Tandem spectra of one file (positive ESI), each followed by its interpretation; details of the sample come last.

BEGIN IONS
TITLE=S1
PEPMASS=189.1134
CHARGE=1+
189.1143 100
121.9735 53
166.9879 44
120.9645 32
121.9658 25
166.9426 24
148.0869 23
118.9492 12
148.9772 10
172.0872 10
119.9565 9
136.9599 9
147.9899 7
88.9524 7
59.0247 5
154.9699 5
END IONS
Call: Reads as inorganic or metal-containing ion. It comes off at 7.5 min.

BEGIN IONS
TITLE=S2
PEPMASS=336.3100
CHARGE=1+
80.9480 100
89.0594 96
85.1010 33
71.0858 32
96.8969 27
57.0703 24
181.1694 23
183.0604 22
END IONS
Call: Best ion formula, uncertain: C18H42NO4+. Class: Organooxygen compounds. It comes off at 7.5 min.
Peaks:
  85.1010 C6H13+
  71.0858 C5H11+
  57.0703 C4H9+

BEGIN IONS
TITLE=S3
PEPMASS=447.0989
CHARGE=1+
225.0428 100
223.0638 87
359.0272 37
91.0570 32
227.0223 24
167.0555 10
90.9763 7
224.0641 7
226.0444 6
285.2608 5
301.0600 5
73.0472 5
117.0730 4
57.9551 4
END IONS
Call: Reads as siloxane background ion. It comes off at 7.9 min.

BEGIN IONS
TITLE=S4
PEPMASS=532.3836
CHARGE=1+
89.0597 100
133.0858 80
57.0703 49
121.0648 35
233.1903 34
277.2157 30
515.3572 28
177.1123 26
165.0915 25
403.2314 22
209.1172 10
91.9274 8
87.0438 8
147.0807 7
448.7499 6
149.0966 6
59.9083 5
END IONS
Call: [M+NH4]+ of C28H50O8, probably CC(C)(C)CC(C)(C)c1ccc(OCCOCCOCCOCCOCCOCCOCCO)cc1. Class: Benzene and substituted derivatives. It comes off at 7.9 min.
Possible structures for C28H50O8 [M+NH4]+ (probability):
  CC(C)(C)CC(C)(C)c1ccc(OCCOCCOCCOCCOCCOCCOCCO)cc1, p=0.77
  something else, p=0.23
Peaks:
  515.3572 C28H51O8+ loss of NH3
  403.2314 C20H35O8+
  277.2157 C18H29O2+
  233.1903 C16H25O+
  209.1172 C12H17O3+
  165.0915 C10H13O2+
  149.0966 C10H13O+
  147.0807 C10H11O+
  121.0648 C8H9O+
  87.0438 C4H7O2+
  57.0703 C4H9+

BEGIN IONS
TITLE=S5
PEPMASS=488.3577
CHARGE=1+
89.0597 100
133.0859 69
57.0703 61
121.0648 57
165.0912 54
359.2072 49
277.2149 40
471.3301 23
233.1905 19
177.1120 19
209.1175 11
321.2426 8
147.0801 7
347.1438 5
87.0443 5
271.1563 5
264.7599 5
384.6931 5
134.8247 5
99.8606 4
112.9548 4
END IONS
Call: [M+NH4]+ of C26H46O7, probably CC(C)(C)CC(C)(C)c1ccc(OCCOCCOCCOCCOCCOCCO)cc1. Class: Benzene and substituted derivatives. It comes off at 8.0 min.
Possible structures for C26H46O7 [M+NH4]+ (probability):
  CC(C)(C)CC(C)(C)c1ccc(OCCOCCOCCOCCOCCOCCO)cc1, p=0.78
  something else, p=0.22
Peaks:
  471.3301 C26H47O7+ loss of NH3
  359.2072 C18H31O7+
  271.1563 C14H23O5+
  233.1905 C16H25O+
  209.1175 C12H17O3+
  165.0912 C10H13O2+
  147.0801 C10H11O+
  121.0648 C8H9O+
  87.0443 C4H7O2+
  57.0703 C4H9+

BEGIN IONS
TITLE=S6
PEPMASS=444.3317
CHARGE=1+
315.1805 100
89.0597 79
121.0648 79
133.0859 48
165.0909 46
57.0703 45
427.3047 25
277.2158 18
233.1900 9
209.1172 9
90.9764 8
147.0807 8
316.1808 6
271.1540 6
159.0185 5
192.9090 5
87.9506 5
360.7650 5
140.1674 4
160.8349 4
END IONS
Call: [M+NH4]+ of C24H42O6, probably CC(C)(C)CC(C)(C)c1ccc(OCCOCCOCCOCCOCCO)cc1. Class: Benzene and substituted derivatives. It comes off at 8.0 min.
Possible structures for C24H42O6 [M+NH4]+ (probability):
  CC(C)(C)CC(C)(C)c1ccc(OCCOCCOCCOCCOCCO)cc1, p=0.76
  something else, p=0.24
Peaks:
  427.3047 C24H43O6+ loss of NH3
  315.1805 C16H27O6+
  271.1540 C14H23O5+
  233.1900 C16H25O+
  209.1172 C12H17O3+
  165.0909 C10H13O2+
  147.0807 C10H11O+
  121.0648 C8H9O+
  57.0703 C4H9+

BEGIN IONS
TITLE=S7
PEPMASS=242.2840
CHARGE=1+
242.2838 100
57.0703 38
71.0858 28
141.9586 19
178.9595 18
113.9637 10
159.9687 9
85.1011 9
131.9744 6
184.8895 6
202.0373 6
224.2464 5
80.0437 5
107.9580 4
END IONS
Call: Ion formula C16H36N+; adduct and structure open. It comes off at 8.2 min.

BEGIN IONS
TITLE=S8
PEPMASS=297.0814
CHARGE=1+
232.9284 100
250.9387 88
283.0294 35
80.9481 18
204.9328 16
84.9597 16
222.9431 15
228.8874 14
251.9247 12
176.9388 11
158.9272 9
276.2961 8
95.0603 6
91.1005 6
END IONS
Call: Probably not a sample metabolite as such: iron adduct ion, FeC10H25O4S+. It comes off at 8.3 min.

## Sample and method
Instrument: Q Exactive
Method: C18 Polar column, Q Exactive, LC-MS/MS
Run type: pooled QC
Title: NIST 1950 Serum SRM serial dilution analyzed with Feature Based Molecular Networking
Accession: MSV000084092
